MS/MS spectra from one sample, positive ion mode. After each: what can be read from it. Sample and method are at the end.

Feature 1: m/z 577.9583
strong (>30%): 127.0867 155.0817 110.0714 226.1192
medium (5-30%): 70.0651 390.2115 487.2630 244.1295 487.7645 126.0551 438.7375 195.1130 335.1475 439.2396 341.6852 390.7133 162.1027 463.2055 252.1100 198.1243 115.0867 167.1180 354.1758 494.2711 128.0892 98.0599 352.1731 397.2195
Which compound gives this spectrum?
By mass alone: 162.1027 C9H12N3+, 115.0867 C5H11N2O+, 110.0714 C5H8N3+, 70.0651 C4H8N+. Possible markers: 110.0714 (histidine immonium), 70.0651 (proline immonium). RT = 2.5 min

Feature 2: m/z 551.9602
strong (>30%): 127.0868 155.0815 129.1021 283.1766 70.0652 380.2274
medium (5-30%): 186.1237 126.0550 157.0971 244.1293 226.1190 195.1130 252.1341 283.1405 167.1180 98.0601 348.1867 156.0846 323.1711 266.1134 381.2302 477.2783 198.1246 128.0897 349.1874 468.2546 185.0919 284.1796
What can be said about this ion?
By mass alone: 70.0652 C4H8N+. Possible markers: 70.0652 (proline immonium). RT = 2.5 min

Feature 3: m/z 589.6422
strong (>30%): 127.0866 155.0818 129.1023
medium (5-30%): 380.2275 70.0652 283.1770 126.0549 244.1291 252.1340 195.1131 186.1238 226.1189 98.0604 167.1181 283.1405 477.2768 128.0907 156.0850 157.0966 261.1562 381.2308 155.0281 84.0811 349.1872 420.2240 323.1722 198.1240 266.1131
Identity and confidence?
By mass alone: 84.0811 C5H10N+, 70.0652 C4H8N+. Possible markers: 70.0652 (proline immonium). RT = 2.5 min

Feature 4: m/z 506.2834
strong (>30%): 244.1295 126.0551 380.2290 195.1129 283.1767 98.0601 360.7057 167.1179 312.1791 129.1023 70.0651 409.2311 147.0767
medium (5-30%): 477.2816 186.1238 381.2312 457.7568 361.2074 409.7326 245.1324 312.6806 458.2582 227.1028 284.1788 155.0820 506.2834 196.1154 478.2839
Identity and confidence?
By mass alone: 147.0767 C5H11N2O3+, 70.0651 C4H8N+. Possible markers: 70.0651 (proline immonium). RT = 2.5 min

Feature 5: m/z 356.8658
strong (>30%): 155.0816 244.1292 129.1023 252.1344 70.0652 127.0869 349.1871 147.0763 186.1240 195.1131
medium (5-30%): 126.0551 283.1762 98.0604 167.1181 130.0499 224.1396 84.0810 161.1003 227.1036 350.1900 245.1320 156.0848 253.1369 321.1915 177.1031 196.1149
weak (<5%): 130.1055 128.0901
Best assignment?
By mass alone: 147.0763 C5H11N2O3+, 130.0499 C5H8NO3+, 84.0810 C5H10N+, 70.0652 C4H8N+. Possible markers: 70.0652 (proline immonium). RT = 2.5 min

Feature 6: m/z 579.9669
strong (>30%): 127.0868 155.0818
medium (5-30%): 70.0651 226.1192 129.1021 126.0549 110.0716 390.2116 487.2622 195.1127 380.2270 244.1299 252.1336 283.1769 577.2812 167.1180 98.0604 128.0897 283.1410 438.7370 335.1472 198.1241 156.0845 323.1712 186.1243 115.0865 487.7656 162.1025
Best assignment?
By mass alone: 162.1025 C9H12N3+, 115.0865 C5H11N2O+, 70.0651 C4H8N+. Possible markers: 70.0651 (proline immonium). RT = 2.5 min

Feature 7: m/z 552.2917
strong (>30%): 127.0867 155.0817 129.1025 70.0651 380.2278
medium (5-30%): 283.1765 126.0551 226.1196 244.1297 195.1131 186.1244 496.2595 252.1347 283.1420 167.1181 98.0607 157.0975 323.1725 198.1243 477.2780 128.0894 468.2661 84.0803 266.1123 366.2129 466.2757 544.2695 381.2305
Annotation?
By mass alone: 84.0803 C5H10N+, 70.0651 C4H8N+. Possible markers: 70.0651 (proline immonium). RT = 2.5 min

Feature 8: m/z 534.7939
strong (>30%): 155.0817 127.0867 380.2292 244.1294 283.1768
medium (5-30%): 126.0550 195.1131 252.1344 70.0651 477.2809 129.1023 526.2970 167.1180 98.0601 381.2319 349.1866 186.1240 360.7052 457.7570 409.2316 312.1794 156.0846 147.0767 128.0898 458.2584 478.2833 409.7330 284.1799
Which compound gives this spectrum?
By mass alone: 147.0767 C5H11N2O3+, 70.0651 C4H8N+. Possible markers: 70.0651 (proline immonium). RT = 2.5 min

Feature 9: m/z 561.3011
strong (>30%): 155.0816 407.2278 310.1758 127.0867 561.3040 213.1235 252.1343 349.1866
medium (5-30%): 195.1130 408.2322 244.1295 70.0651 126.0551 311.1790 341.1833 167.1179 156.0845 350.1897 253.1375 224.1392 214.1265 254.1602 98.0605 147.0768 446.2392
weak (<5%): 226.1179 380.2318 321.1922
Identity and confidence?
By mass alone: 147.0768 C5H11N2O3+, 70.0651 C4H8N+. Possible markers: 70.0651 (proline immonium). RT = 2.5 min

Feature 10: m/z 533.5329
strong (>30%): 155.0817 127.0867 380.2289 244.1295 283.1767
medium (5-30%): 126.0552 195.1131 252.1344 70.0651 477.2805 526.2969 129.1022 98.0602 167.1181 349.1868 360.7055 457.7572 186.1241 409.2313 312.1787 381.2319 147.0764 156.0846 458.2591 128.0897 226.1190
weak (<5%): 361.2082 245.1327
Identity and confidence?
By mass alone: 147.0764 C5H11N2O3+, 70.0651 C4H8N+. Possible markers: 70.0651 (proline immonium). RT = 2.5 min

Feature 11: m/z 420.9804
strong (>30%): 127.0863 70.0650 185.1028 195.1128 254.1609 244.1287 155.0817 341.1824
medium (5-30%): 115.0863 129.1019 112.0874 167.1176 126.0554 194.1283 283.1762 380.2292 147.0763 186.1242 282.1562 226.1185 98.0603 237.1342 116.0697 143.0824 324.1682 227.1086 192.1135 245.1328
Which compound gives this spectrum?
By mass alone: 147.0763 C5H11N2O3+, 115.0863 C5H11N2O+, 70.0650 C4H8N+. Possible markers: 70.0650 (proline immonium). RT = 2.6 min

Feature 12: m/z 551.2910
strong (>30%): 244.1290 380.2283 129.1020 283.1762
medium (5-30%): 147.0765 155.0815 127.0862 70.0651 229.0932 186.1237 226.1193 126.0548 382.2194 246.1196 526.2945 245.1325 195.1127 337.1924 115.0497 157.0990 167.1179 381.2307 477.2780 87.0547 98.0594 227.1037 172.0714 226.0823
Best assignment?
By mass alone: 172.0714 C6H10N3O3+, 147.0765 C5H11N2O3+, 115.0497 C4H7N2O2+, 87.0547 C3H7N2O+, 70.0651 C4H8N+. Possible markers: 70.0651 (proline immonium). RT = 2.6 min

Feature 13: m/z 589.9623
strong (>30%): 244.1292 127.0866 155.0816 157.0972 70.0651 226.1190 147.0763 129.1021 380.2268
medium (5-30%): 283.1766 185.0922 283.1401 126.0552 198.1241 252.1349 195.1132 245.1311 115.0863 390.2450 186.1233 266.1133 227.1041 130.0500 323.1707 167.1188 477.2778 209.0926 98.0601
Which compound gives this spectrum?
By mass alone: 147.0763 C5H11N2O3+, 130.0500 C5H8NO3+, 115.0863 C5H11N2O+, 70.0651 C4H8N+. Possible markers: 70.0651 (proline immonium). RT = 2.6 min

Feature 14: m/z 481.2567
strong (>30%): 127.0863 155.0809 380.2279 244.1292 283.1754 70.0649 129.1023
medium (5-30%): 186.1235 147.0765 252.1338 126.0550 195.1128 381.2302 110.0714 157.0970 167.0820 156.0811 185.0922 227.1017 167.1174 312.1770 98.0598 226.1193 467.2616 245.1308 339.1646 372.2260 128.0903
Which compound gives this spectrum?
By mass alone: 156.0811 C11H10N+, 147.0765 C5H11N2O3+, 110.0714 C5H8N3+, 70.0649 C4H8N+. Possible markers: 70.0649 (proline immonium). RT = 2.6 min

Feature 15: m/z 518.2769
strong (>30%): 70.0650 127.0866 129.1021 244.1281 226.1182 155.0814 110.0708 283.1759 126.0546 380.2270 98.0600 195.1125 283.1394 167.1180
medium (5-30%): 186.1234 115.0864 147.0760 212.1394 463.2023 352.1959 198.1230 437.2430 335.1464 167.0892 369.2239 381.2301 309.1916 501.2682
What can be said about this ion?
By mass alone: 147.0760 C5H11N2O3+, 115.0864 C5H11N2O+, 70.0650 C4H8N+. Possible markers: 70.0650 (proline immonium). RT = 2.6 min

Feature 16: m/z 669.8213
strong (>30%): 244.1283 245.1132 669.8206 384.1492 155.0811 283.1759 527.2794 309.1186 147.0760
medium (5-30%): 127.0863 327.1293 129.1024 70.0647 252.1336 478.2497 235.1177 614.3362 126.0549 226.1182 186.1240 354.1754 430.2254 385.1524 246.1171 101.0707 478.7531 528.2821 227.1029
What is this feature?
By mass alone: 147.0760 C5H11N2O3+, 101.0707 C4H9N2O+, 70.0647 C4H8N+. Possible markers: 70.0647 (proline immonium). RT = 2.6 min

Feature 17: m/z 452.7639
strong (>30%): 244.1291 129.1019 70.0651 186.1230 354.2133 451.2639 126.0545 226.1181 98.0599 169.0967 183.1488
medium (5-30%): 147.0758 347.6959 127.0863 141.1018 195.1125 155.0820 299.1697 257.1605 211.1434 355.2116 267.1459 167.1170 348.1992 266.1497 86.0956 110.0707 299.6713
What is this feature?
By mass alone: 70.0651 C4H8N+. Possible markers: 70.0651 (proline immonium). RT = 2.6 min

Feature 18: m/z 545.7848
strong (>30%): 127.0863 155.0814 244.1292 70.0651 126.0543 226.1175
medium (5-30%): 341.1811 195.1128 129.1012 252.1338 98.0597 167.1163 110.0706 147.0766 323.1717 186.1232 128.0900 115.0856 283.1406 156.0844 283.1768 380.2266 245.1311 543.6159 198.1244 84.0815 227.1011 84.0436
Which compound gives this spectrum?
By mass alone: 147.0766 C5H11N2O3+, 84.0815 C5H10N+, 70.0651 C4H8N+. Possible markers: 70.0651 (proline immonium). RT = 2.6 min

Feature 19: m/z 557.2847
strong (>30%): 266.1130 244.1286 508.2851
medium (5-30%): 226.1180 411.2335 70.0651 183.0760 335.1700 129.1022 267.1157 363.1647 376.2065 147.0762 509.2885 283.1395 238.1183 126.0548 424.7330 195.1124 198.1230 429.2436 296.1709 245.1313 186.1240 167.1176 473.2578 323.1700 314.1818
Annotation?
By mass alone: 147.0762 C5H11N2O3+, 70.0651 C4H8N+. Possible markers: 70.0651 (proline immonium). RT = 2.6 min

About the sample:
Organism: Homo sapiens
Instrument: maXis
Preparation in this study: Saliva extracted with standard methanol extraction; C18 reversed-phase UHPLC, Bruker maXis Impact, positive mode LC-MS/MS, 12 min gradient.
Run details: extract: methanol; method: Vials; material: saliva; time: time point 6
Project: SEED - Saliva Metabolomics
